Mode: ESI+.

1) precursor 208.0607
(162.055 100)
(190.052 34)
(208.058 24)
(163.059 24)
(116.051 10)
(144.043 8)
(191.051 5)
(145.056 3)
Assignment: Best ion formula, uncertain: C10H10NO4+. A better scan would help confirm this. (p = 0.89). RT 3.2 min.
Peaks:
  m/z 116.051 C8H6N+ (C2H4O4 lost)
  m/z 162.055 C9H8NO2+ (CH2O2 lost)

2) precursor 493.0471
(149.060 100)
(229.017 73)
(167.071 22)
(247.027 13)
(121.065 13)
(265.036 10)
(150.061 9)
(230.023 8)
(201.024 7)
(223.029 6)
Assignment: Best ion formula, uncertain: C18H21O12S2+. (p = 0.81). RT 3.2 min.
Peaks:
  m/z 121.065 C8H9O+
  m/z 149.060 C9H9O2+
  m/z 167.071 C9H11O3+
  m/z 223.029 C7H11O6S+
  m/z 229.017 C9H9O5S+

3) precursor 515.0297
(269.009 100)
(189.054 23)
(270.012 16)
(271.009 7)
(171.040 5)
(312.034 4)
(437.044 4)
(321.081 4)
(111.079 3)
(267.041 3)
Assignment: Best ion formula, uncertain: C18H20NaO12S2+. This ion alone may not settle the call. (p = 0.79). RT 3.2 min.

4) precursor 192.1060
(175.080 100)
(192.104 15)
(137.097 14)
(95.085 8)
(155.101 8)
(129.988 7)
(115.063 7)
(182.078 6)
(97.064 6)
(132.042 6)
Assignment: Best ion formula, uncertain: C8H18NO2S+. (p = 0.50). RT 3.2 min.
Peaks:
  m/z 95.085 C7H11+ (CH7NO2S lost)
  m/z 175.080 C8H15O2S+ (NH3 lost)
  m/z 192.104 C8H18NO2S+ precursor

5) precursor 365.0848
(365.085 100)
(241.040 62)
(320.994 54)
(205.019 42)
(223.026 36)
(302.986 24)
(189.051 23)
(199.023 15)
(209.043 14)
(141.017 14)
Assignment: Precursor loses C6H8O6 to 189.051. No formula scored well. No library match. RT 3.2 min.

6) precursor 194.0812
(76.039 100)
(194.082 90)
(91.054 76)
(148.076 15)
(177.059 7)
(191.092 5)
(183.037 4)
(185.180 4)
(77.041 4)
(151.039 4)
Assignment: Tentatively Phenylacetylglycine, O=C(O)CNC(=O)Cc1ccccc1 (C10H11NO3, [M+H]+). (p = 0.62). RT 3.3 min.
Peaks:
  m/z 76.039 C2H6NO2+
  m/z 91.054 C7H7+
  m/z 148.076 C9H10NO+ (CH2O2 lost)
  m/z 194.082 C10H12NO3+ precursor
Chance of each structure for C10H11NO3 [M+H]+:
  Phenylacetylglycine, O=C(O)CNC(=O)Cc1ccccc1 (0.62)
  other (0.38)

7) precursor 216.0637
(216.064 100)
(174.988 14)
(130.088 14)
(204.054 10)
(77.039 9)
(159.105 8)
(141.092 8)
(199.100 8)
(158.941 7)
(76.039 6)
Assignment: The ion is C10H11NNaO3+. This ion alone may not settle the call. RT 3.3 min.

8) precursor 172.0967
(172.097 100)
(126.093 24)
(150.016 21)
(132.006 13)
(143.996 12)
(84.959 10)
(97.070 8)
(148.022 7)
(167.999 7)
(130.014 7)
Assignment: Likely formula C8H13NO3 ([M+H]+, ion C8H14NO3+). RT 3.3 min.

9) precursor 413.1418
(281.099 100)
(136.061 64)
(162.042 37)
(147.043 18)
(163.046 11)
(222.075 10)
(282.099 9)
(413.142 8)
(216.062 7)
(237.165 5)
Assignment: Likely N6-Threonylcarbamoyladenosine, CC(O)C(NC(=O)Nc1ncnc2c1ncn2C1OC(CO)C(O)C1O)C(=O)O (C15H20N6O8, [M+H]+). (p = 0.75). RT 3.3 min.
Peaks:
  m/z 136.061 C4H10NO4+
  m/z 162.042 C6H4N5O+
  m/z 216.062 C7H10N3O5+
  m/z 413.142 C15H21N6O8+ precursor
Chance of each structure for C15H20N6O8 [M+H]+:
  N6-Threonylcarbamoyladenosine, CC(O)C(NC(=O)Nc1ncnc2c1ncn2C1OC(CO)C(O)C1O)C(=O)O (0.75)
  CC(O)C(N)C(=O)OC(=O)Nc1ncnc2c1ncn2C1OC(CO)C(O)C1O (0.04)
  other (0.21)

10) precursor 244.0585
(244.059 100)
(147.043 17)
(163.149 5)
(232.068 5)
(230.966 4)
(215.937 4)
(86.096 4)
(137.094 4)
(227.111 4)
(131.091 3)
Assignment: Best ion formula, uncertain: C11H11NNaO4+. This ion alone may not settle the call. RT 3.4 min.

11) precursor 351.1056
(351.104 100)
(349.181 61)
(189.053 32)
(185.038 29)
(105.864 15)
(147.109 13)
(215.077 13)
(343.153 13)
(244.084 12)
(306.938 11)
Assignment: Best ion formula, uncertain: C15H20NaO8+. RT 3.4 min.

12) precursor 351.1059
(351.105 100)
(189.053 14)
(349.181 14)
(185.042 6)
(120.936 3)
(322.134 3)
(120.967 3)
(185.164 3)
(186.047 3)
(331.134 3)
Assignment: Likely formula C15H20O8 ([M+Na]+, ion C15H20NaO8+). RT 3.4 min.

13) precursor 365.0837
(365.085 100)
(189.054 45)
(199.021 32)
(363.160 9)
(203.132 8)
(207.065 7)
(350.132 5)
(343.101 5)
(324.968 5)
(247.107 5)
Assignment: Tentative formulas, best first: C16H18ClN4O2S+ (70% of fragment height). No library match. RT 3.5 min.

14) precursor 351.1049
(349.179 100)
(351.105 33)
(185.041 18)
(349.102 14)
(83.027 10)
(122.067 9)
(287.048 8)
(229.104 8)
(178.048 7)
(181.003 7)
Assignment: The ion is C15H20NaO8+. A better scan would help confirm this. Much of the strong signal is not assigned to this ion. RT 3.5 min.

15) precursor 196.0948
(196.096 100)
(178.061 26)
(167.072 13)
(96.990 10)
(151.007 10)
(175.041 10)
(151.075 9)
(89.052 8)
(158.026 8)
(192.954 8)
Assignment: Best ion formula, uncertain: C8H15NNaO3+. RT 3.5 min.

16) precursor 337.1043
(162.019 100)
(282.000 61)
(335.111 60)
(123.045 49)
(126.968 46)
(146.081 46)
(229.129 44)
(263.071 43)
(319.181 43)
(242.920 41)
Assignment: No formula scored well. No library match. RT 3.5 min.

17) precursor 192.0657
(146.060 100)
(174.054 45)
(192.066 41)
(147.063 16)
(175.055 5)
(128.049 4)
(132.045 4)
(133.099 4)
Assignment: [M+H]+ of C10H9NO3; a weak lead is (2-oxo-2,3-dihydro-1H-indol-3-yl)acetic acid, O=C(O)CC1C(O)=Nc2ccccc21 or something close to it. Likely class: Indoles and derivatives. (p = 0.69). RT 3.5 min.
Peaks:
  m/z 128.049 C9H6N+ (CH2O2 + H2O lost)
  m/z 146.060 C9H8NO+ (CH2O2 lost)
  m/z 174.054 C10H8NO2+ (H2O lost)
  m/z 192.066 C10H10NO3+ precursor
Chance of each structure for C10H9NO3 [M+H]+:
  (2-oxo-2,3-dihydro-1H-indol-3-yl)acetic acid, O=C(O)CC1C(O)=Nc2ccccc21 (0.43)
  4-hydroxy-1,2-dihydroquinoline-2-carboxylic acid, O=C(O)C1C=C(O)c2ccccc2N1 (0.03)
  other (0.54)

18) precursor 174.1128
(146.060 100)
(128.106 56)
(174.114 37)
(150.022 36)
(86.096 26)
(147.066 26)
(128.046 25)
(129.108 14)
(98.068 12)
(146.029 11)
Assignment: The ion is C8H16NO3+. A better scan would help confirm this. Much of the strong signal is not assigned to this ion. RT 3.5 min.

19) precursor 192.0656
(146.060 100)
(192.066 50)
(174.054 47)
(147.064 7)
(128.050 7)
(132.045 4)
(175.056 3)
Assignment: [M+H]+ of C10H9NO3; a weak lead is (2-oxo-2,3-dihydro-1H-indol-3-yl)acetic acid, O=C(O)CC1C(O)=Nc2ccccc21 or something close to it. (p = 0.69). RT 3.6 min.
Peaks:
  m/z 128.050 C9H6N+ (CH2O2 + H2O lost)
  m/z 132.045 C8H6NO+ (C2H4O2 lost)
  m/z 146.060 C9H8NO+ (CH2O2 lost)
  m/z 174.054 C10H8NO2+ (H2O lost)
  m/z 192.066 C10H10NO3+ precursor
Chance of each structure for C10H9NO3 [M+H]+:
  (2-oxo-2,3-dihydro-1H-indol-3-yl)acetic acid, O=C(O)CC1C(O)=Nc2ccccc21 (0.43)
  4-hydroxy-1,2-dihydroquinoline-2-carboxylic acid, O=C(O)C1C=C(O)c2ccccc2N1 (0.03)
  other (0.54)

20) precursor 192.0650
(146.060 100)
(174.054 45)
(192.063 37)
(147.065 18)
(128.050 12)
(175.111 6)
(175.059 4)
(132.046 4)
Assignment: Precursor loses H2O to 174.054, CH2O2 to 146.060, CH2O2 + H2O to 128.050. No formula scored well. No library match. RT 3.6 min.

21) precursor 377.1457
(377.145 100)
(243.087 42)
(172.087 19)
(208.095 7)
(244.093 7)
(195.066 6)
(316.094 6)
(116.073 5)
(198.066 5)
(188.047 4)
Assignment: Tentatively Riboflavin, Cc1cc2nc3c(=O)[nH]c(=O)nc-3n(CC(O)C(O)C(O)CO)c2cc1C (C17H20N4O6, [M+H]+). Likely class: Pteridines and derivatives. (p = 0.56). RT 3.6 min.
Peaks:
  m/z 172.087 C10H10N3+
  m/z 188.047 C9H6N3O2+
  m/z 198.066 C11H8N3O+
  m/z 316.094 C15H14N3O5+ (C2H7NO lost)
  m/z 377.145 C17H21N4O6+ precursor
Chance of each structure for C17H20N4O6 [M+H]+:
  Riboflavin, Cc1cc2nc3c(=O)[nH]c(=O)nc-3n(CC(O)C(O)C(O)CO)c2cc1C (0.56)
  Cc1cc2nc(-c3nnco3)c(=O)n(CC(O)C(O)C(O)CO)c2cc1C (0.09)
  Cc1cc2nc3[nH]c(=O)n(CC(O)C(O)C(O)CO)c(=O)c3nc2cc1C (0.07)
  Cc1cccc2c1nc1c(=O)n(C)c(=O)nc-1n2CC(O)C(O)C(O)CO (0.06)
  other (0.22)

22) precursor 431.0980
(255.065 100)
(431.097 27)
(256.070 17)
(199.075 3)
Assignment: Likely formula C21H18O10 ([M+H]+, ion C21H19O10+). Likely class: Isoflavonoids. (p = 0.84). RT 3.8 min.
Peaks:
  m/z 255.065 C15H11O4+
  m/z 431.097 C21H19O10+ precursor
Chance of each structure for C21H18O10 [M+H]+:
  daidzein-7-o-glucuronide, O=C(O)C1OC(Oc2ccc3c(=O)c(-c4ccc(O)cc4)coc3c2)C(O)C(O)C1O (0.49)
  Daidzein 4'-O-glucuronide, O=C(O)C1OC(Oc2ccc(-c3coc4cc(O)ccc4c3=O)cc2)C(O)C(O)C1O (0.06)
  other (0.45)

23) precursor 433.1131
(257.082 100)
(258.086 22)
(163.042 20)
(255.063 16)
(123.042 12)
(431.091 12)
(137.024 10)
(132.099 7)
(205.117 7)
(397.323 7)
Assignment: The ion is C21H21O10+. A better scan would help confirm this. (p = 0.96). RT 3.8 min.
Peaks:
  m/z 137.024 C7H5O3+
  m/z 257.082 C15H13O4+

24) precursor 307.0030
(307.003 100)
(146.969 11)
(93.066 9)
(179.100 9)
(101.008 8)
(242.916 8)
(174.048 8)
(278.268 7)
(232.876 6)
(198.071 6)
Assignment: The ion is C10H9ClN4NaO2S+. This ion alone may not settle the call. RT 3.9 min.

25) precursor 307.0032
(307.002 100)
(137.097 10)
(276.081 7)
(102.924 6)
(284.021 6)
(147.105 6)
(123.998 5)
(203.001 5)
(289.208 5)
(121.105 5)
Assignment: The ion is C10H9ClN4NaO2S+. This ion alone may not settle the call. RT 3.9 min.

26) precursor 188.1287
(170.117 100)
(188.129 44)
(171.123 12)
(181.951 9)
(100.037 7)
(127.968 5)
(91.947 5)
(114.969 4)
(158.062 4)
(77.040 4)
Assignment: Likely formula C9H17NO3 ([M+H]+, ion C9H18NO3+). A better scan would help confirm this. (p = 0.90). RT 4.0 min.
Peaks:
  m/z 77.040 C6H5+
  m/z 170.117 C9H16NO2+ (H2O lost)
  m/z 188.129 C9H18NO3+ precursor

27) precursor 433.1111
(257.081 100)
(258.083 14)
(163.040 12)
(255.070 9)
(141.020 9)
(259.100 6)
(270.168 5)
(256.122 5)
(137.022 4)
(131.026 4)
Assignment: Best ion formula, uncertain: C21H21O10+. A better scan would help confirm this. (p = 0.60). RT 4.0 min.
Peaks:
  m/z 141.020 C6H5O4+
  m/z 163.040 C9H7O3+
  m/z 257.081 C15H13O4+

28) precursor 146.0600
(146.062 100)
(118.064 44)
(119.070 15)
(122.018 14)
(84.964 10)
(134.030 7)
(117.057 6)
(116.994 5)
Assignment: The ion is C9H8NO+. A better scan would help confirm this. RT 4.0 min.

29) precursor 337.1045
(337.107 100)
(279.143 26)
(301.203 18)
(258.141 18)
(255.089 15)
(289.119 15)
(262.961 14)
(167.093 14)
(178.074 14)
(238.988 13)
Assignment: Best ion formula, uncertain: C18H18NaO5+. A better scan would help confirm this. Much of the strong signal is not assigned to this ion. RT 4.0 min.

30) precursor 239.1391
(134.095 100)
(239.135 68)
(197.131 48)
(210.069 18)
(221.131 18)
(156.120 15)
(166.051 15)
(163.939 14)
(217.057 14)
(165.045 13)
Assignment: Tentative formulas, best first: C10H24O4P+ (31% of fragment height). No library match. RT 4.1 min.

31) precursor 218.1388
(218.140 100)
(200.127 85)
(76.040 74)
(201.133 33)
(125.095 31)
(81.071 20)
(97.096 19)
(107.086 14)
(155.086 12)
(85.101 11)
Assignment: Best ion formula, uncertain: C10H20NO4+. The call may need more than this one scan. RT 4.1 min.

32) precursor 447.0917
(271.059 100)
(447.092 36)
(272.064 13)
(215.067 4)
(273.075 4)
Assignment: The ion is C21H19O11+. A better scan would help confirm this. (p = 0.97). RT 4.1 min.
Peaks:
  m/z 271.059 C15H11O5+
  m/z 447.092 C21H19O11+ precursor

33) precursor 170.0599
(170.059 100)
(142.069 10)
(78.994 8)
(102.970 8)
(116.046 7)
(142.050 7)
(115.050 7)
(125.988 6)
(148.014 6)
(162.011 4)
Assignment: Best ion formula, uncertain: C11H8NO+. RT 4.2 min.

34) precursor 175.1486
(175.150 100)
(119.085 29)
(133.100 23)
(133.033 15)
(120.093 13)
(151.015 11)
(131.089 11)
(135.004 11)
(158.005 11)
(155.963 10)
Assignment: Best ion formula, uncertain: C13H19+. RT 4.2 min.

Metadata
Species: Mus musculus
Instrument: Bruker impact HD (Q-TOF)
Material: urine
Time: embryonic day 17.5
Dataset: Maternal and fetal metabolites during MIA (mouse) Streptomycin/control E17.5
